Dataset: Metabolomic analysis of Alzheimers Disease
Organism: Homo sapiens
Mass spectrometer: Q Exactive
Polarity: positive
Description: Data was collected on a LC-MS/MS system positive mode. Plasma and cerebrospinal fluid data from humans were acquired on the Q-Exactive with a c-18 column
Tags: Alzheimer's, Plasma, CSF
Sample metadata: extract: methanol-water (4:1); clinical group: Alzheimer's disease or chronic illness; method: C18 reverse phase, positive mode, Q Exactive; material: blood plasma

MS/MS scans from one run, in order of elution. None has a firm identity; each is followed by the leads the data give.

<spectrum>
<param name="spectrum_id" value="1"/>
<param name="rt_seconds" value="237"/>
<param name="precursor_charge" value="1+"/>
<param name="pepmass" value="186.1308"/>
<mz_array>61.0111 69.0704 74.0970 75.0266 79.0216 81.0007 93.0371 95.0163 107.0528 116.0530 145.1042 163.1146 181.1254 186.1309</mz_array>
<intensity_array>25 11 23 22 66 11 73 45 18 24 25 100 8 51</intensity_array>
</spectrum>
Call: Tentative composition C10H20NS+. May be an in-source fragment.

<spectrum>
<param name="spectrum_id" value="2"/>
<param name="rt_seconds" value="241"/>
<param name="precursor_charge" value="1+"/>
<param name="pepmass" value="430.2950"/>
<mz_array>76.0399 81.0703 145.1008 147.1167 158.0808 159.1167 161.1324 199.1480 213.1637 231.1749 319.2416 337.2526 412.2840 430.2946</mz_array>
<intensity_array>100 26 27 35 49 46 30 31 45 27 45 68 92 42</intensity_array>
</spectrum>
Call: Likely glycocholic acid, CC(CCC(=O)NCC(=O)O)C1CCC2C3C(O)CC4CC(O)CCC4(C)C3CC(O)C12C (C26H43NO6, [M+H-2H2O]+). Likely class: Steroids and steroid derivatives.
Ranked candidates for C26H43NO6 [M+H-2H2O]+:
glycocholic acid, CC(CCC(=O)NCC(=O)O)C1CCC2C3C(O)CC4CC(O)CCC4(C)C3CC(O)C12C, p=0.85
something else, p=0.15
Peak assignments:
430.2946 C26H40NO4+ (precursor)
337.2526 C24H33O+
231.1749 C16H23O+
213.1637 C16H21+
199.1480 C15H19+
161.1324 C12H17+
159.1167 C12H15+
158.0808 C7H12NO3+ from *C(C)CCC(=O)NCC(=O)O
147.1167 C11H15+
145.1008 C11H13+
81.0703 C6H9+
76.0399 C2H6NO2+

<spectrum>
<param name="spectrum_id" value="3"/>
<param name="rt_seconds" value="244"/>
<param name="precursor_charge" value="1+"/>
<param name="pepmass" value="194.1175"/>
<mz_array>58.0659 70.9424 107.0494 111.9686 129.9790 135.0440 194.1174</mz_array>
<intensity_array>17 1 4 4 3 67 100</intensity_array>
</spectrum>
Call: [M]+ of C11H16NO2; best candidate, uncertain: (4-carboxyphenyl)methyl-trimethylazanium, C[N+](C)(C)Cc1ccc(C(=O)O)cc1.
Ranked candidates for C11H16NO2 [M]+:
(4-carboxyphenyl)methyl-trimethylazanium, C[N+](C)(C)Cc1ccc(C(=O)O)cc1, p=0.58
(3-carboxyphenyl)methyl-trimethylazanium, C[N+](C)(C)Cc1cccc(C(=O)O)c1, p=0.06
something else, p=0.36
Peak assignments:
194.1174 C11H16NO2+ (precursor)
135.0440 C8H7O2+
107.0494 C7H7O+
58.0659 C3H8N+

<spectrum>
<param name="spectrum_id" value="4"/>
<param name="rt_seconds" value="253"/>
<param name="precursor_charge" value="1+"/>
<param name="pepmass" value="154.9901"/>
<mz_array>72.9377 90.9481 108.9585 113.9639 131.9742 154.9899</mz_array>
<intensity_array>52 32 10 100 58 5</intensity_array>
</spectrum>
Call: Likely inorganic or metal-containing ion.

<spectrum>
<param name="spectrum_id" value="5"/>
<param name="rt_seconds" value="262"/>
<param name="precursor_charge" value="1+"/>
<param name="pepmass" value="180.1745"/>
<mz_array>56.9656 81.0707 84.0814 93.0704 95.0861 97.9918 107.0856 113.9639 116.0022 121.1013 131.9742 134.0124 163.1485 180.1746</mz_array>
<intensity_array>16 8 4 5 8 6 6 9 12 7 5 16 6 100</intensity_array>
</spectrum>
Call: The ion is C12H22N+. May be an in-source fragment.
Peak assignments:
180.1746 C12H22N+ (precursor)
163.1485 C12H19+
121.1013 C9H13+
107.0856 C8H11+
95.0861 C7H11+
93.0704 C7H9+
84.0814 C5H10N+
81.0707 C6H9+

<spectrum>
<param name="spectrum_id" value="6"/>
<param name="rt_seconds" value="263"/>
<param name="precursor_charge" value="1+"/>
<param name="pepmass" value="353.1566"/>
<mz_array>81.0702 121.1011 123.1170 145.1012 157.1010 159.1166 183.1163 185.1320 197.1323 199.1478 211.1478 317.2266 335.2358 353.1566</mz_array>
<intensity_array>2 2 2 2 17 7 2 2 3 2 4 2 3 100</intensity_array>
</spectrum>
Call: Likely formula C16H26O7 ([M+Na]+, ion C16H26NaO7+). This ion alone may not settle the call.
Peak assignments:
353.1566 C16H26NaO7+ (precursor)
199.1478 C15H19+
197.1323 C15H17+
185.1320 C14H17+
183.1163 C14H15+
159.1166 C12H15+
157.1010 C12H13+
145.1012 C11H13+
123.1170 C9H15+
121.1011 C9H13+
81.0702 C6H9+

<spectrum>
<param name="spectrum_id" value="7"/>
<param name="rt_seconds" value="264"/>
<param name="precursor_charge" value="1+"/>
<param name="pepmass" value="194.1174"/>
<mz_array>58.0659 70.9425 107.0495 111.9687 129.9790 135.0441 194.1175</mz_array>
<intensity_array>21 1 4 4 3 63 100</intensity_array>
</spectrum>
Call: [M]+ of C11H16NO2; best candidate, uncertain: (4-carboxyphenyl)methyl-trimethylazanium, C[N+](C)(C)Cc1ccc(C(=O)O)cc1.
Ranked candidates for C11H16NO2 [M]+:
(4-carboxyphenyl)methyl-trimethylazanium, C[N+](C)(C)Cc1ccc(C(=O)O)cc1, p=0.58
(3-carboxyphenyl)methyl-trimethylazanium, C[N+](C)(C)Cc1cccc(C(=O)O)c1, p=0.06
something else, p=0.36
Peak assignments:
194.1175 C11H16NO2+ (precursor)
135.0441 C8H7O2+
107.0495 C7H7O+
58.0659 C3H8N+

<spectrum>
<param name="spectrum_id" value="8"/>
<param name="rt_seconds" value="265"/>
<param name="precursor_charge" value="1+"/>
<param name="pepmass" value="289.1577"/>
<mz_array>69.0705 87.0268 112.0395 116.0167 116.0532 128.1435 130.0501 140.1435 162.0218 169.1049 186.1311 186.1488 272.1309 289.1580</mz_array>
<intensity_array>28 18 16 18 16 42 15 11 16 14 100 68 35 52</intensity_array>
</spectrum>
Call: Tentatively 2-[(2-heptyl-1,3-thiazolidine-4-carbonyl)amino]acetic acid, CCCCCCCC1NC(C(=O)NCC(=O)O)CS1 or a related isomer (C13H24N2O3S, [M+H]+). Likely class: Carboxylic acids and derivatives.
Ranked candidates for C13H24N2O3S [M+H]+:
2-[(2-heptyl-1,3-thiazolidine-4-carbonyl)amino]acetic acid, CCCCCCCC1NC(C(=O)NCC(=O)O)CS1, p=0.63
something else, p=0.37
Peak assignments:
289.1580 C13H25N2O3S+ (precursor)
186.1488 C10H20NO2+
186.1311 C10H20NS+
169.1049 C10H17S+
162.0218 C5H8NO3S+
140.1435 C9H18N+
130.0501 C5H8NO3+
128.1435 C8H18N+
116.0532 C5H10NS+
116.0167 C4H6NOS+
112.0395 C5H6NO2+
87.0268 C4H7S+
69.0705 C5H9+

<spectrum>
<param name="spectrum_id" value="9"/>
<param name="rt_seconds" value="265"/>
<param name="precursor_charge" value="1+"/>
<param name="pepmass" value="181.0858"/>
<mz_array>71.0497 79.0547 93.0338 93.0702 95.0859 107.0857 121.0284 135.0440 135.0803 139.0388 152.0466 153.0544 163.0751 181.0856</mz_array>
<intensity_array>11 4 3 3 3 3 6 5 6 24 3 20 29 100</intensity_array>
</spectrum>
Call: Likely formula C10H12O3 ([M+H]+, ion C10H13O3+).
Ranked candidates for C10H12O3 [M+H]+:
1-(2,4-Dihydroxyphenyl)-1-butanone, CCCC(=O)c1ccc(O)cc1O, p=0.07
4-hydroxy-6-[(E)-pent-1-enyl]pyran-2-one, CCCC=Cc1cc(O)cc(=O)o1, p=0.05
something else, p=0.88
Peak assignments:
181.0856 C10H13O3+ (precursor)
163.0751 C10H11O2+
153.0544 C8H9O3+
139.0388 C7H7O3+
135.0803 C9H11O+
135.0440 C8H7O2+
121.0284 C7H5O2+
107.0857 C8H11+
95.0859 C7H11+
93.0702 C7H9+
93.0338 C6H5O+
79.0547 C6H7+
71.0497 C4H7O+

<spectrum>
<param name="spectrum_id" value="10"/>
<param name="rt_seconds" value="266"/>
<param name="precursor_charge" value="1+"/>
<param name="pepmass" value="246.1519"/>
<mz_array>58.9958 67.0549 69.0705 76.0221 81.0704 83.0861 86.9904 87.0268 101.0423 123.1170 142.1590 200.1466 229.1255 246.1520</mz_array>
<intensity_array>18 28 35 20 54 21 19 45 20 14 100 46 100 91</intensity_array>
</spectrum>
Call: Likely 2-octyl-1,3-thiazolidine-4-carboxylic acid, CCCCCCCCC1NC(C(=O)O)CS1 (C12H23NO2S, [M+H]+). Likely class: Carboxylic acids and derivatives.
Ranked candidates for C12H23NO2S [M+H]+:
2-octyl-1,3-thiazolidine-4-carboxylic acid, CCCCCCCCC1NC(C(=O)O)CS1, p=0.70
something else, p=0.30
Peak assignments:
246.1520 C12H24NO2S+ (precursor)
229.1255 C12H21O2S+
200.1466 C11H22NS+
142.1590 C9H20N+
123.1170 C9H15+
101.0423 C5H9S+
87.0268 C4H7S+
86.9904 C3H3OS+
83.0861 C6H11+
81.0704 C6H9+
76.0221 C2H6NS+
69.0705 C5H9+
67.0549 C5H7+
58.9958 C2H3S+

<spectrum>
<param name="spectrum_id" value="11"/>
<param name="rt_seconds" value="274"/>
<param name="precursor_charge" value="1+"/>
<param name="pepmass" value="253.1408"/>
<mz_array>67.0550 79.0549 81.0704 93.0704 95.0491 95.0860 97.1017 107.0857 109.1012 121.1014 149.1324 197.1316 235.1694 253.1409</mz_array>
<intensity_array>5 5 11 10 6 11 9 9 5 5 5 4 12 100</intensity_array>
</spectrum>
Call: Tentative composition C12H22NaO4+.
Ranked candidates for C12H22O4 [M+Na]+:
Dodecanedioic acid, O=C(O)CCCCCCCCCCC(=O)O, p=0.21
something else, p=0.79
Peak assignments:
253.1409 C12H22NaO4+ (precursor)
149.1324 C11H17+
121.1014 C9H13+
109.1012 C8H13+
107.0857 C8H11+
97.1017 C7H13+
95.0860 C7H11+
95.0491 C6H7O+
93.0704 C7H9+
81.0704 C6H9+
79.0549 C6H7+
67.0550 C5H7+

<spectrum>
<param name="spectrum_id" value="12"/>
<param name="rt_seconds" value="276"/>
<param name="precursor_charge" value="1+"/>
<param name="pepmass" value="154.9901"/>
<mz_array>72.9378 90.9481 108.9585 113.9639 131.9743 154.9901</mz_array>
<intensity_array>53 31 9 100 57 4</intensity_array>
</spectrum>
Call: Likely inorganic or metal-containing ion.

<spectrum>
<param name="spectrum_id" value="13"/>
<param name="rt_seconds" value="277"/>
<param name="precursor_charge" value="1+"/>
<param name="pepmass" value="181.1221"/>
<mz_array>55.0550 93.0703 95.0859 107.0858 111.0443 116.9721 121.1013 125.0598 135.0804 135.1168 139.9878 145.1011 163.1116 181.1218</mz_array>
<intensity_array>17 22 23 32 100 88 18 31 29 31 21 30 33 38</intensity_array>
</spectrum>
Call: Likely formula C11H16O2 ([M+H]+, ion C11H17O2+).
Peak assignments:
181.1218 C11H17O2+ (precursor)
163.1116 C11H15O+
145.1011 C11H13+
135.1168 C10H15+
135.0804 C9H11O+
125.0598 C7H9O2+
121.1013 C9H13+
111.0443 C6H7O2+
107.0858 C8H11+
95.0859 C7H11+
93.0703 C7H9+
55.0550 C4H7+

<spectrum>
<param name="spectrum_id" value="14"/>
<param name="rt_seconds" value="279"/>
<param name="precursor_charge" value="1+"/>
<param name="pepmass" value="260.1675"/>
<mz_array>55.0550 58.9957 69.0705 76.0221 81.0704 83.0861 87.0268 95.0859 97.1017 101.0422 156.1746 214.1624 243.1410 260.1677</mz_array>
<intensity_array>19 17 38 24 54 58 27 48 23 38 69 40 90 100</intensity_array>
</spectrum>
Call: [M+H]+ of C13H25NO2S; best candidate, uncertain: 2-nonyl-1,3-thiazolidine-4-carboxylic acid, CCCCCCCCCC1NC(C(=O)O)CS1. Likely class: Carboxylic acids and derivatives.
Ranked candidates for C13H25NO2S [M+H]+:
2-nonyl-1,3-thiazolidine-4-carboxylic acid, CCCCCCCCCC1NC(C(=O)O)CS1, p=0.58
something else, p=0.42
Peak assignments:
260.1677 C13H26NO2S+ (precursor)
243.1410 C13H23O2S+
214.1624 C12H24NS+
156.1746 C10H22N+
101.0422 C5H9S+
97.1017 C7H13+
95.0859 C7H11+
87.0268 C4H7S+
83.0861 C6H11+
81.0704 C6H9+
76.0221 C2H6NS+
69.0705 C5H9+
58.9957 C2H3S+
55.0550 C4H7+

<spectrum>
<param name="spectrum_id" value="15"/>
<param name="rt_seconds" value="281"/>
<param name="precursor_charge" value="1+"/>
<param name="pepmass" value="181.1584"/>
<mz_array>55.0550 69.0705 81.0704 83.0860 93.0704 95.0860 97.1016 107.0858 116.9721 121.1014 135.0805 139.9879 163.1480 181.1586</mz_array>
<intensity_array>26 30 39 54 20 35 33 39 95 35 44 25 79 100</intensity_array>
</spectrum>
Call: The ion is C12H21O+.
Peak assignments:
181.1586 C12H21O+ (precursor)
163.1480 C12H19+
121.1014 C9H13+
107.0858 C8H11+
97.1016 C7H13+
95.0860 C7H11+
93.0704 C7H9+
83.0860 C6H11+
81.0704 C6H9+
69.0705 C5H9+
55.0550 C4H7+
